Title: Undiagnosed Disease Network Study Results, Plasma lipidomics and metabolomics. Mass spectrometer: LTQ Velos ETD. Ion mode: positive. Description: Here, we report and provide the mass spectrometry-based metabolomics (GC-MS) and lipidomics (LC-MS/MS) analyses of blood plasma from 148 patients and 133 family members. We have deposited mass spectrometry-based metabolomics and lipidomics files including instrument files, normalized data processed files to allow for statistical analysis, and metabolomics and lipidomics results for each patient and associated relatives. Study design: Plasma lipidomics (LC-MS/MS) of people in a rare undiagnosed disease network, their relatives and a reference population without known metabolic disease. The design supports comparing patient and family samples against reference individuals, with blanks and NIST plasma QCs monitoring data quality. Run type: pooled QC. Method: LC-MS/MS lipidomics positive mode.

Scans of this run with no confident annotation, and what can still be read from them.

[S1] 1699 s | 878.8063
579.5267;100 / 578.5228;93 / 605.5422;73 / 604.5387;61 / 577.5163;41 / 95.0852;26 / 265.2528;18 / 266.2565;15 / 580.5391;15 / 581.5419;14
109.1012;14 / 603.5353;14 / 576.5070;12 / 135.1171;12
Best ion formula, uncertain: C55H106NO6+. What was isolated is the M+2 isotope of that ion.

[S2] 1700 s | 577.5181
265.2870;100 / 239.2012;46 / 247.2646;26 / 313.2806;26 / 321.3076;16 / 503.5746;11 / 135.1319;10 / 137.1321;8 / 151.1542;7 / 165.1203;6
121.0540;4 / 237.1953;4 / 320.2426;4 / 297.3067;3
Best ion formula, uncertain: C37H69O4+.

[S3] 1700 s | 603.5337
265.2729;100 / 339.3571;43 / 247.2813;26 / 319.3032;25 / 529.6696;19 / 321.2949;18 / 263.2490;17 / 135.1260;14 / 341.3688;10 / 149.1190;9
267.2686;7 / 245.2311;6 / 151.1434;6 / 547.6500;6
Best ion formula, uncertain: C39H71O4+. Much of the strong signal is not assigned to this ion.

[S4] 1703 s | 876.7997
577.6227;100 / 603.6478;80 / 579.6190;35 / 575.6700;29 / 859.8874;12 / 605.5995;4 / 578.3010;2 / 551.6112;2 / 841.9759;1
The ion is C55H106NO6+. This scan alone may not settle the call.

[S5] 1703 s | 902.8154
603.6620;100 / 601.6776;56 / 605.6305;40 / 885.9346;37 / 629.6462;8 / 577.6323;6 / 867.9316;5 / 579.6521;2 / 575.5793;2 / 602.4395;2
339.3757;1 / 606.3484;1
The ion is C57H108NO6+. This scan alone may not settle the call.

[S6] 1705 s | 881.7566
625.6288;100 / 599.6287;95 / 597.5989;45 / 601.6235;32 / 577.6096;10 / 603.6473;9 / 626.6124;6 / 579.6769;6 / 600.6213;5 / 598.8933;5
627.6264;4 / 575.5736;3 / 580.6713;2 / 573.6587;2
Likely formula C55H102O6 ([M+Na]+, ion C55H102NaO6+). Class: Glycerolipids. This scan alone may not settle the call.
Peak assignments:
- 597.5989 = C42H77O+
- 601.6235 = C40H82NaO+
- 627.6264 = C40H83O4+

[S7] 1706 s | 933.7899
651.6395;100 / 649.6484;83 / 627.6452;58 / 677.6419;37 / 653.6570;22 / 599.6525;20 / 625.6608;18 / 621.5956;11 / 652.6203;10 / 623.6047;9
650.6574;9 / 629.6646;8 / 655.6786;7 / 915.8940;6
Best ion formula, uncertain: C59H106NaO6+.
Peak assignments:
- 627.6452 = C44H83O+
- 649.6484 = C43H85O3+
- 651.6395 = C44H84NaO+

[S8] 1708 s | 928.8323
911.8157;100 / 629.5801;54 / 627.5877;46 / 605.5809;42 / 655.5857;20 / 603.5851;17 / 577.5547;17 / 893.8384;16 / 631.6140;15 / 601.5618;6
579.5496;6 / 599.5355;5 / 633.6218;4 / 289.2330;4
The ion is C59H110NO6+.

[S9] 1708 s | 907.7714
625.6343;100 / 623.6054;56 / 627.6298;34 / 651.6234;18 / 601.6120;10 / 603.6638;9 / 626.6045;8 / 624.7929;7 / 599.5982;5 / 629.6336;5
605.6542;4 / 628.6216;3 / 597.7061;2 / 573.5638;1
The ion is C57H104NaO6+. This scan alone may not settle the call.

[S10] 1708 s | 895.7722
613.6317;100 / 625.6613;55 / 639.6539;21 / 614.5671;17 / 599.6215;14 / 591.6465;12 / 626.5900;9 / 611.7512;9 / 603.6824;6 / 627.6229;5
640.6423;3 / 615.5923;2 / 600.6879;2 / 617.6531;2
The ion is C56H104NaO6+. This scan alone may not settle the call.

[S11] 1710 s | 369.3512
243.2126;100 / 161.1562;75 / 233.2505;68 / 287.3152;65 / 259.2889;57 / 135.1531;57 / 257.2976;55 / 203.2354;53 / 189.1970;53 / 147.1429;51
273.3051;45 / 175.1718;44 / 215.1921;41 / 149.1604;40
The ion is C27H45+. This scan alone may not settle the call. Much of the strong signal is not assigned to this ion.

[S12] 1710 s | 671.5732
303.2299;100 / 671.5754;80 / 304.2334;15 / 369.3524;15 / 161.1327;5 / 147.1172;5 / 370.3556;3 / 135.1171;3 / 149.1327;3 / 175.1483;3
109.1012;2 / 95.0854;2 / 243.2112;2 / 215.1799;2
Tentatively the lipid CE 18:2 (C45H76O2, [M+Na]+).
Peak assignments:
- 147.1172 = C11H15+
- 161.1327 = C12H17+
- 303.2299 = C18H32NaO2+
- 369.3524 = C27H45+
- 671.5754 = C45H76NaO2+ precursor

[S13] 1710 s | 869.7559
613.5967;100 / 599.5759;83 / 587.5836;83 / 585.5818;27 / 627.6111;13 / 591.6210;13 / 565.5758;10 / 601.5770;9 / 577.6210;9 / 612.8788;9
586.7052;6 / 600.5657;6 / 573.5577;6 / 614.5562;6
The ion is C54H102NaO6+. This scan alone may not settle the call.

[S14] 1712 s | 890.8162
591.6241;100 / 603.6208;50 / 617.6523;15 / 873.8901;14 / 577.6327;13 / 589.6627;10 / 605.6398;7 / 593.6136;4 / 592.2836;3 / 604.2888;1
The ion is C56H108NO6+. This scan alone may not settle the call.

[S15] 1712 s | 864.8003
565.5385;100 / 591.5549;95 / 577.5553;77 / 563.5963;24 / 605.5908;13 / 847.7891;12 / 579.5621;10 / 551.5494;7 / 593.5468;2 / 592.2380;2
Best ion formula, uncertain: C54H106NO6+. This scan alone may not settle the call.

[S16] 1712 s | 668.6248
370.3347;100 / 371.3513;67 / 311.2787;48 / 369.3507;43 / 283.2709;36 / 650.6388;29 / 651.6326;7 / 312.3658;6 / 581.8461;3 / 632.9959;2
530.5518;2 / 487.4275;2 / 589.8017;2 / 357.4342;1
Best ion formula, uncertain: C45H80NO2+. What was isolated is the M+2 isotope of that ion.

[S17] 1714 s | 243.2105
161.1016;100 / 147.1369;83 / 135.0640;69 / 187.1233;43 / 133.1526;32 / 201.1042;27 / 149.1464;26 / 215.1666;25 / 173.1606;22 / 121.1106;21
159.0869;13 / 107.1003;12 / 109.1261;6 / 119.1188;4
The ion is C18H27+. This scan alone may not settle the call. Much of the strong signal is not assigned to this ion.

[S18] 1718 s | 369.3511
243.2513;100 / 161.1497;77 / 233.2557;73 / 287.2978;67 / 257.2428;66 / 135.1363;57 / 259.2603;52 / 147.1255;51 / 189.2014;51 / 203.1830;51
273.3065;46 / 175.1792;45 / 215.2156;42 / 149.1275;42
Best ion formula, uncertain: C27H45+. This scan alone may not settle the call. Much of the strong signal is not assigned to this ion.

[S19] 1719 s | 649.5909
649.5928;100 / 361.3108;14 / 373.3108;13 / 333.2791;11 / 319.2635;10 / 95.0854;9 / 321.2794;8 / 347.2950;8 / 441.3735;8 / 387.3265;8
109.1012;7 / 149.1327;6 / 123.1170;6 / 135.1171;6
Tentatively the lipid CE 18:2 (C45H76O2, [M+H]+).
Peak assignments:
- 95.0854 = C7H11+
- 109.1012 = C8H13+
- 123.1170 = C9H15+
- 135.1171 = C10H15+
- 149.1327 = C11H17+
- 319.2635 = C21H35O2+
- 321.2794 = C21H37O2+
- 333.2791 = C22H37O2+
- 347.2950 = C23H39O2+
- 361.3108 = C24H41O2+
- 373.3108 = C25H41O2+
- 387.3265 = C26H43O2+
- 441.3735 = C30H49O2+
- 649.5928 = C45H77O2+ precursor

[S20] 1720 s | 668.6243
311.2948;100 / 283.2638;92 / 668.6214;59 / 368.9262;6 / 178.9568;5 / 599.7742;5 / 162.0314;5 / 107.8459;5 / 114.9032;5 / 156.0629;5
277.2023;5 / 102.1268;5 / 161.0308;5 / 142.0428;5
Tentatively the lipid CE 18:2 (C45H76O2, [M+NH4]+). What was isolated is the M+2 isotope of that ion.

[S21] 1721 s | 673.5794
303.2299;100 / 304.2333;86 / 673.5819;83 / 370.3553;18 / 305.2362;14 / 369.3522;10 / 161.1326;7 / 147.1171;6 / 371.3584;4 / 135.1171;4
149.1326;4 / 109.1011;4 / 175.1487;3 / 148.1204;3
The ion is C45H76NaO2+. What was isolated is the M+2 isotope of that ion.

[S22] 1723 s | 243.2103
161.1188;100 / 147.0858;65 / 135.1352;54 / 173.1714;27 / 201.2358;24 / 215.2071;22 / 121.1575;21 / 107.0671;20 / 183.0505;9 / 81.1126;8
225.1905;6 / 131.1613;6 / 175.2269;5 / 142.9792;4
The ion is C18H27+. This scan alone may not settle the call. Much of the strong signal is not assigned to this ion.

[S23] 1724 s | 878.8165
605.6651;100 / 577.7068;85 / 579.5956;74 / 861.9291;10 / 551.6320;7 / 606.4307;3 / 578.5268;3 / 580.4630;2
Best ion formula, uncertain: C55H108NO6+.

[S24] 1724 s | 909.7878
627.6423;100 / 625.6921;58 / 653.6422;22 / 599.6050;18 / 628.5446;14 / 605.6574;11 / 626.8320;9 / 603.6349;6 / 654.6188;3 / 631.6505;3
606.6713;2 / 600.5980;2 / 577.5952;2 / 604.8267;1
Likely formula C57H106O6 ([M+Na]+, ion C57H106NaO6+). Class: Glycerolipids. This scan alone may not settle the call.
Peak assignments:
- 605.6574 = C42H85O+
- 628.5446 = C41H72O4+•
- 653.6422 = C42H85O4+

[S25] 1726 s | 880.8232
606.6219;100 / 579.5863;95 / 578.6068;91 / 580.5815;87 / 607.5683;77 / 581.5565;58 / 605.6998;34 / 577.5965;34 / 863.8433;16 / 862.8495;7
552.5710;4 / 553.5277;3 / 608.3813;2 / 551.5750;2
Best ion formula, uncertain: C55H108NO6+. What was isolated is the M+2 isotope of that ion.

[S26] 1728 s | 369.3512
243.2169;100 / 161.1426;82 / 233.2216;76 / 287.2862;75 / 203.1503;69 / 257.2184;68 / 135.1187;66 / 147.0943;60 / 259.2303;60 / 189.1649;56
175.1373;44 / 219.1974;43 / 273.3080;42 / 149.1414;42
Best ion formula, uncertain: C27H45+. This scan alone may not settle the call. Much of the strong signal is not assigned to this ion.

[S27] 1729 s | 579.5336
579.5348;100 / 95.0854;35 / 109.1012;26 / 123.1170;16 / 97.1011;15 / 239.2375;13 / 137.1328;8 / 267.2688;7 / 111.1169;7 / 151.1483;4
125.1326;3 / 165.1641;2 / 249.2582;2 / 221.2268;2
Best ion formula, uncertain: C37H71O4+.
Peak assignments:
- 95.0854 = C7H11+
- 97.1011 = C7H13+
- 109.1012 = C8H13+
- 111.1169 = C8H15+
- 123.1170 = C9H15+
- 125.1326 = C9H17+
- 137.1328 = C10H17+
- 151.1483 = C11H19+
- 165.1641 = C12H21+
- 221.2268 = C16H29+
- 239.2375 = C16H31O+
- 249.2582 = C18H33+
- 267.2688 = C18H35O+
- 579.5348 = C37H71O4+ precursor

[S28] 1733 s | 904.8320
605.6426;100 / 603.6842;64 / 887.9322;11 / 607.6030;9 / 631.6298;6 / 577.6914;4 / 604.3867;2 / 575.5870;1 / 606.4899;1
Best ion formula, uncertain: C57H110NO6+. This scan alone may not settle the call.

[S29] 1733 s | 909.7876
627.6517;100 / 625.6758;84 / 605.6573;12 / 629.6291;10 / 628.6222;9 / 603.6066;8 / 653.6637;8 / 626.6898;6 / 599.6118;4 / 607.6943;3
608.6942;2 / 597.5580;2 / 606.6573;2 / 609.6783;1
The ion is C57H106NaO6+. This scan alone may not settle the call.
